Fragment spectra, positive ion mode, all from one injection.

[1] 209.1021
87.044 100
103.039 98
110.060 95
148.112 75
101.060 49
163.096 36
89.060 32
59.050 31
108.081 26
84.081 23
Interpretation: Neutral losses: CH2O2 to 163.096. Low-mass fragments fit 110.060 C6H8NO+, 108.081 C7H10N+, 103.039 C4H7O3+, 101.060 C5H9O2+, 89.060 C4H9O2+, 87.044 C4H7O2+, 84.081 C5H10N+, 59.050 C3H7O+. Commonly read as 89.060 (polyethylene glycol unit), 84.081 (lysine or pipecolate immonium), though other structures fit. It comes off at 0.6 min.

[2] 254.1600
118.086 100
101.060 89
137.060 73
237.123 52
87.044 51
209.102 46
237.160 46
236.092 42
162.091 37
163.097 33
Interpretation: Tentative composition C10H24NO6+. This scan alone may not settle the call. It comes off at 0.6 min.
Peak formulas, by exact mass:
87.044: C4H7O2+ (loss of C6H17NO4)
101.060: C5H9O2+ (loss of C5H15NO4)
118.086: C5H12NO2+ (loss of C5H12O4)
137.060: C8H9O2+ (loss of C2H15NO4)
163.097: C7H15O4+ (loss of C3H9NO2)
209.102: C8H17O6+ (loss of C2H7N)

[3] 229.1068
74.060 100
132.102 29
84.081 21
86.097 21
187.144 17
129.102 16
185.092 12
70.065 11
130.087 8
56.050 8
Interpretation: Low-mass fragments fit 86.097 C5H12N+, 84.081 C5H10N+, 74.060 C3H8NO+, 70.065 C4H8N+, 56.050 C3H6N+. Commonly read as 86.097 (leucine or isoleucine immonium), 84.081 (lysine or pipecolate immonium), though other structures fit. It comes off at 0.6 min.

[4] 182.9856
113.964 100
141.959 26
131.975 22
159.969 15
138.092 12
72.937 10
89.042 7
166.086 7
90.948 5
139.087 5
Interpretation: Reads as inorganic or metal-containing ion. It comes off at 0.6 min.

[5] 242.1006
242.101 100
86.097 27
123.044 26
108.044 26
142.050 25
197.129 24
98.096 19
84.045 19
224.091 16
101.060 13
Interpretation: [M+Na]+ of C9H17NO5; best candidate, uncertain: pantothenic acid, CC(C)(CO)C(O)C(=O)NCCC(=O)O. This scan alone may not settle the call. It comes off at 0.6 min.
Peak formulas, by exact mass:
84.045: C4H6NO+ (loss of C5H11NaO4)
86.097: C5H12N+ (loss of C4H5NaO5)
98.096: C6H12N+ (loss of C3H5NaO5)
101.060: C5H9O2+ (loss of C4H8NNaO3)
108.044: C6H6NO+ (loss of C3H11NaO4)
123.044: C7H7O2+ (loss of C2H10NNaO3)
142.050: C6H8NO3+ (loss of C3H9NaO2)
242.101: precursor
Possible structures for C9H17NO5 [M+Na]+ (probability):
pantothenic acid, CC(C)(CO)C(O)C(=O)NCCC(=O)O: 0.52
other: 0.48

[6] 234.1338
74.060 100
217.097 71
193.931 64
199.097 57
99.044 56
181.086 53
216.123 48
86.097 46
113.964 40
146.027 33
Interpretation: Tentative composition C10H20NO5+. It comes off at 0.7 min.
Peak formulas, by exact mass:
74.060: C3H8NO+ (loss of C7H12O4)
86.097: C5H12N+ (loss of C5H8O5)
99.044: C5H7O2+ (loss of C5H13NO3)
181.086: C10H13O3+ (loss of 2 H2O + NH3)
199.097: C10H15O4+ (loss of H2O + NH3)
216.123: C10H18NO4+ (loss of H2O)

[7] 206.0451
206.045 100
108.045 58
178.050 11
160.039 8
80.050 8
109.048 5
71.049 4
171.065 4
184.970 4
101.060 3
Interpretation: Tentative composition C10H8NO4+. It comes off at 0.7 min.
Peak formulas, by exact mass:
108.045: C6H6NO+ (loss of C4H2O3)
160.039: C9H6NO2+ (loss of CH2O2)
178.050: C9H8NO3+ (loss of CO)
206.045: precursor
Possible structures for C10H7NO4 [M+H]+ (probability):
N#CCC12C=CC(O1)C1C(=O)OC(=O)C12: 0.05
7-amino-1,6-benzodioxocine-2,5-dione, Nc1cccc2c1OC(=O)C=CC(=O)O2: 0.05
other: 0.90

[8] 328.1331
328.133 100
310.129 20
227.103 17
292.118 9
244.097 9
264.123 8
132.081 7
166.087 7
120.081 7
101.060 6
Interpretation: Tentative composition C14H22N3O4S+. This ion alone may not settle the call. It comes off at 0.7 min.
Peak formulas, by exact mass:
101.060: C5H9O2+
120.081: C8H10N+
132.081: C9H10N+ (loss of C5H12N2O4S)
166.087: C9H12NO2+ (loss of C5H10N2O2S)
227.103: C10H15N2O4+ (loss of C4H7NS)
244.097: C14H14NO3+ (loss of H8N2OS)
264.123: C14H18NO4+ (loss of H4N2S)
328.133: precursor
